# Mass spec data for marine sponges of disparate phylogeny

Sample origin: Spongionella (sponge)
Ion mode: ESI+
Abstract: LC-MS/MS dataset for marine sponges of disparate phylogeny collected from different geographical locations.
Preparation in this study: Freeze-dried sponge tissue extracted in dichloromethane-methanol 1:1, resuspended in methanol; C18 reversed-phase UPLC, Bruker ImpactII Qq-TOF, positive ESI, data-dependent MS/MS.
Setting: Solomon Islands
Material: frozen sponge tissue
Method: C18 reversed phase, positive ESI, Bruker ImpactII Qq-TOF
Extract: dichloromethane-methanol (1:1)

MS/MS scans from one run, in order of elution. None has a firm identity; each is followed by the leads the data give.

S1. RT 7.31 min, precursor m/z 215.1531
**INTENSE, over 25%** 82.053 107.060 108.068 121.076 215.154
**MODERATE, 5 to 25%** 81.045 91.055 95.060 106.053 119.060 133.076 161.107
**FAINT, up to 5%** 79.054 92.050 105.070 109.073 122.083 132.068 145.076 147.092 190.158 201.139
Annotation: C14H19N2+; most likely C14H18N2 as [M+H]+. No structure assigned. (p = 0.73).
Assigned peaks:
  81.045 = C4H5N2+
  91.055 = C7H7+
  95.060 = C5H7N2+
  107.060 = C6H7N2+
  119.060 = C7H7N2+

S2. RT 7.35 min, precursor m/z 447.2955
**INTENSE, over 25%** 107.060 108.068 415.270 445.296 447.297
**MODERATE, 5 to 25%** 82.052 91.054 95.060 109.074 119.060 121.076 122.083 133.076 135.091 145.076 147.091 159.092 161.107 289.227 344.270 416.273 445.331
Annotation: C24H39N4O4+; most likely C24H38N4O4 as [M+H]+. No structure assigned. Class: Prenol lipids. This scan alone may not settle the call. (p = 0.81).
Assigned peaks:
  91.054 = C7H7+
  95.060 = C5H7N2+
  107.060 = C6H7N2+
  119.060 = C7H7N2+
  289.227 = C18H29N2O+
  344.270 = C21H34N3O+
  415.270 = C23H35N4O3+
  447.297 = precursor

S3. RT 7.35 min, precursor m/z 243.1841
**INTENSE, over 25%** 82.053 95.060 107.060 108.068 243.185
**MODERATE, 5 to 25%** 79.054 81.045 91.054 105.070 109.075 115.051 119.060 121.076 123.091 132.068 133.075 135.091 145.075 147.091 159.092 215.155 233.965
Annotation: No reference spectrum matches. Tentative formulas, best first: C16H23N2+ (92% of fragment height). Low-mass fragments fit 123.091 C7H11N2+, 105.070 C8H9+, 95.060 C5H7N2+, 91.054 C7H7+, 81.045 C4H5N2+, 79.054 C6H7+. Commonly read as 91.054 (benzyl or tropylium), though other structures fit.

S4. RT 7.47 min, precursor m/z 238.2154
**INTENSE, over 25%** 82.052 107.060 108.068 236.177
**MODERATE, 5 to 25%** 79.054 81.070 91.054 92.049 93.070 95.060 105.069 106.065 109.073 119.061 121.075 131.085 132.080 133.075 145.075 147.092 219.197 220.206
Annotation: The ion is C15H28NO+. This scan alone may not settle the call. Some main peaks are unassigned, so the spectrum may be mixed.

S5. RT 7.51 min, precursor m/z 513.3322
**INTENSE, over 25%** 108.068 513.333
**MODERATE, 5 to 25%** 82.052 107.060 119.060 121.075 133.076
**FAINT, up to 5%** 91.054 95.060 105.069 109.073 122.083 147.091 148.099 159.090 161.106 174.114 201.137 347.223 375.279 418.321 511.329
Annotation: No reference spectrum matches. Tentative formulas, best first: C30H45N2O5+ (92% of fragment height). Low-mass fragments fit 119.060 C7H7N2+, 107.060 C6H7N2+, 91.054 C7H7+.

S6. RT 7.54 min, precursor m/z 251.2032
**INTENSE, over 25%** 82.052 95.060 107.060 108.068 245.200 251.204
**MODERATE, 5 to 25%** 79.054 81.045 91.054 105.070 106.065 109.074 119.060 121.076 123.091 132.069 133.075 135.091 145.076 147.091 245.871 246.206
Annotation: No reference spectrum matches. Formula: undetermined.

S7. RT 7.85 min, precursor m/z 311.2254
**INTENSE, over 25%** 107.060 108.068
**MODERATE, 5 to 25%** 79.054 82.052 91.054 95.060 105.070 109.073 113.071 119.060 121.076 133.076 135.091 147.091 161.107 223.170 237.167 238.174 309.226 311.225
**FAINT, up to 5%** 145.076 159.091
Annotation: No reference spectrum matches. Formula: undetermined. Low-mass fragments fit 105.070 C8H9+, 95.060 C5H7N2+, 91.054 C7H7+, 79.054 C6H7+.

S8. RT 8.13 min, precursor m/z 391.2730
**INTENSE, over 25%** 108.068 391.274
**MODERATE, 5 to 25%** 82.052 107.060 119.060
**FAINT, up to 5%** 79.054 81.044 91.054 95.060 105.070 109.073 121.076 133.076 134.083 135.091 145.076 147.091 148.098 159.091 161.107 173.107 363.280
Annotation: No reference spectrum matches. Tentative formulas, best first: C26H35N2O+ (95% of fragment height). If right, neutral C26H34N2O, [M+H]+. If C26H35N2O+: assigned ions: 363.280 C25H35N2+, 173.107 C11H13N2+, 119.060 C7H7N2+, 107.060 C6H7N2+, 105.070 C8H9+, 95.060 C5H7N2+, 91.054 C7H7+, 81.044 C4H5N2+, 79.054 C6H7+.

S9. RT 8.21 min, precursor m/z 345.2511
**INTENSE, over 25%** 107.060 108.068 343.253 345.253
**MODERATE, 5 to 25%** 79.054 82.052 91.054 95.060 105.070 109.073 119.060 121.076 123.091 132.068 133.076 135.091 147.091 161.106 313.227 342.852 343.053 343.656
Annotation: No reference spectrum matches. Formula: undetermined. Low-mass fragments fit 107.060 C6H7N2+, 105.070 C8H9+, 95.060 C5H7N2+, 91.054 C7H7+, 79.054 C6H7+.

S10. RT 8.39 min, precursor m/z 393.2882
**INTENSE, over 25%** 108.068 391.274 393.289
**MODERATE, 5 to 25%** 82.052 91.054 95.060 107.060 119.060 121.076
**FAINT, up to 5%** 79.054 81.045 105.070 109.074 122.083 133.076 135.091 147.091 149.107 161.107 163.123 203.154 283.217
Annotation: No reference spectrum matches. Tentative formulas, best first: C26H37N2O+ (96% of fragment height). Low-mass fragments fit 163.123 C10H15N2+, 149.107 C9H13N2+, 107.060 C6H7N2+, 105.070 C8H9+, 95.060 C5H7N2+, 91.054 C7H7+, 81.045 C4H5N2+, 79.054 C6H7+.

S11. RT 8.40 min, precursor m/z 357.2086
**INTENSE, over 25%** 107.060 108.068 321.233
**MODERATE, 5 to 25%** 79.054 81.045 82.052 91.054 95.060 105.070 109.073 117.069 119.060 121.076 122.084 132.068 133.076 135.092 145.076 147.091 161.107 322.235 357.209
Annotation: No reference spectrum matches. Tentative formulas, best first: C22H30ClN2+ (92% of fragment height). Losses from the precursor: HCl to 321.233. Low-mass fragments fit 117.069 C9H9+, 105.070 C8H9+, 95.060 C5H7N2+, 91.054 C7H7+, 81.045 C4H5N2+, 79.054 C6H7+.

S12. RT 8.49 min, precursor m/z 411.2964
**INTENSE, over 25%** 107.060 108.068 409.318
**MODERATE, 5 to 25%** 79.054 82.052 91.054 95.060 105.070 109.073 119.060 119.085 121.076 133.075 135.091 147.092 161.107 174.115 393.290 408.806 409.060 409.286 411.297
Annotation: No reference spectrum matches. Formula: undetermined. Low-mass fragments fit 119.085 C9H11+, 119.060 C7H7N2+, 105.070 C8H9+, 95.060 C5H7N2+, 91.054 C7H7+, 79.054 C6H7+.

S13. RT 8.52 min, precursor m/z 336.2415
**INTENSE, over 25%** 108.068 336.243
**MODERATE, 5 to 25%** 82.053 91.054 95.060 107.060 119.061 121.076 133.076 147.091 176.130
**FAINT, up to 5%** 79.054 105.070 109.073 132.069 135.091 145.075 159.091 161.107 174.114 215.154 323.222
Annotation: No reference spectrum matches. Formula: undetermined. Low-mass fragments fit 105.070 C8H9+, 95.060 C5H7N2+, 91.054 C7H7+, 79.054 C6H7+.

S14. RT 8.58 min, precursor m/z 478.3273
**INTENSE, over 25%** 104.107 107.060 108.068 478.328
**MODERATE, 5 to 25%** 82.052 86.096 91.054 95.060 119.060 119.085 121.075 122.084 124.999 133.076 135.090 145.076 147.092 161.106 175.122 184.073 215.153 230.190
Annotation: Best ion formula, uncertain: C24H49NO6P+. Some main peaks are unassigned, so the spectrum may be mixed.

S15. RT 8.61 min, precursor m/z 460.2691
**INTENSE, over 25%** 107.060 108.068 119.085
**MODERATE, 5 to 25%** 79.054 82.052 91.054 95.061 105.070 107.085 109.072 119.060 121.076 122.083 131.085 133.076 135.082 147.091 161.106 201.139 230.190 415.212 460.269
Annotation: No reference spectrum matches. Formula: undetermined. Losses from the precursor: C2H7N to 415.212. Low-mass fragments fit 131.085 C10H11+, 119.085 C9H11+, 119.060 C7H7N2+, 107.085 C8H11+, 105.070 C8H9+, 95.061 C5H7N2+, 91.054 C7H7+, 79.054 C6H7+.

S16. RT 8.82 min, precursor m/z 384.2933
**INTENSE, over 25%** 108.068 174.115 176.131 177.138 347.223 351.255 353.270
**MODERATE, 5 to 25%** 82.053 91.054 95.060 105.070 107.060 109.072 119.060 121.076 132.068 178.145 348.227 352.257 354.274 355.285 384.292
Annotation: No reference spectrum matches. Formula: undetermined. Low-mass fragments fit 105.070 C8H9+, 95.060 C5H7N2+, 91.054 C7H7+.

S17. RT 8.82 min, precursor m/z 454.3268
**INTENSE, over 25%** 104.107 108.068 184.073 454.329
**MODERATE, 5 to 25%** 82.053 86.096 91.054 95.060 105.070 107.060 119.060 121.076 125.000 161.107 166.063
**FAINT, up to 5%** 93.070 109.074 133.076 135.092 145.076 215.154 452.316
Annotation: Tentatively the lipid LPC O-14:0 (C22H48NO6P, [M+H]+). This scan alone may not settle the call. (p = 0.67).
Assigned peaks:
  86.096 = C5H12N+
  91.054 = C7H7+
  93.070 = C7H9+
  104.107 = C5H14NO+
  105.070 = C8H9+
  125.000 = C2H6O4P+
  166.063 = C5H13NO3P+
  184.073 = C5H15NO4P+
  454.329 = precursor

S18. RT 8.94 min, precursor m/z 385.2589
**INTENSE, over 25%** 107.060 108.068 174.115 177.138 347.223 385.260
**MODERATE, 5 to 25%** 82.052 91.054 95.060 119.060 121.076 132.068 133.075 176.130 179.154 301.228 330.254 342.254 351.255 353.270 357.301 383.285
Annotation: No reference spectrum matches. Tentative formulas, best first: C22H33N4O2+ (92% of fragment height). Losses from the precursor: HNCO to 342.254. Low-mass fragments fit 95.060 C5H7N2+, 91.054 C7H7+.

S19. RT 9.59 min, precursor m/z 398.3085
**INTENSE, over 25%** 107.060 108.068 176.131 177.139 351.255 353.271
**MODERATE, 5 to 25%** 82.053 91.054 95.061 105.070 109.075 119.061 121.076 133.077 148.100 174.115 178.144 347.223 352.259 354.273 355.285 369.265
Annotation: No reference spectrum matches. Formula: undetermined. Low-mass fragments fit 105.070 C8H9+, 95.061 C5H7N2+, 91.054 C7H7+.

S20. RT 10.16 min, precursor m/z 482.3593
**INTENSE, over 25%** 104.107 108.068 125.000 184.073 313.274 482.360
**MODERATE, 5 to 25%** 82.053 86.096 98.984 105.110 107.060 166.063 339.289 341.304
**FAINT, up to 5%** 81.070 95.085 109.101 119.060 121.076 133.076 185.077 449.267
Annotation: Tentatively the lipid PC O-16:0 (C24H52NO6P, [M+H]+). (p = 0.62).
Assigned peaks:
  86.096 = C5H12N+
  95.085 = C7H11+
  98.984 = H4O4P+
  104.107 = C5H14NO+
  109.101 = C8H13+
  125.000 = C2H6O4P+
  166.063 = C5H13NO3P+
  184.073 = C5H15NO4P+
  313.274 = C19H37O3+
  339.289 = C21H39O3+
  341.304 = C21H41O3+
  482.360 = precursor

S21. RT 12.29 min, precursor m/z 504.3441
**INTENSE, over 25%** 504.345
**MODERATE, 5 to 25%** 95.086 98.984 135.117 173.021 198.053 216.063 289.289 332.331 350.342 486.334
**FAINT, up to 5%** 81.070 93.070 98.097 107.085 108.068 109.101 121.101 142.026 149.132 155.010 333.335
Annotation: Tentatively the lipid LPE O-21:3 (C26H50NO6P, [M+H]+). (p = 0.78).
Assigned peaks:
  81.070 = C6H9+
  93.070 = C7H9+
  95.086 = C7H11+
  98.097 = C6H12N+
  98.984 = H4O4P+
  107.085 = C8H11+
  109.101 = C8H13+
  121.101 = C9H13+
  135.117 = C10H15+
  142.026 = C2H9NO4P+
  149.132 = C11H17+
  155.010 = C3H8O5P+
  173.021 = C3H10O6P+
  198.053 = C5H13NO5P+
  216.063 = C5H15NO6P+
  289.289 = C21H37+
  332.331 = C23H42N+
  350.342 = C23H44NO+
  486.334 = C26H49NO5P+
  504.345 = precursor

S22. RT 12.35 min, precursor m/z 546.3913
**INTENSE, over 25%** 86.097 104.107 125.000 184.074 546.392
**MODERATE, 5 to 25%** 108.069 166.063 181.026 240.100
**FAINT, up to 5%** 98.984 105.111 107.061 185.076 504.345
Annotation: Tentatively the lipid LPC O-21:3 (C29H56NO6P, [M+H]+). (p = 0.54).
Assigned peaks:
  86.097 = C5H12N+
  98.984 = H4O4P+
  104.107 = C5H14NO+
  125.000 = C2H6O4P+
  166.063 = C5H13NO3P+
  181.026 = C5H10O5P+
  184.074 = C5H15NO4P+
  504.345 = C26H51NO6P+
  546.392 = precursor
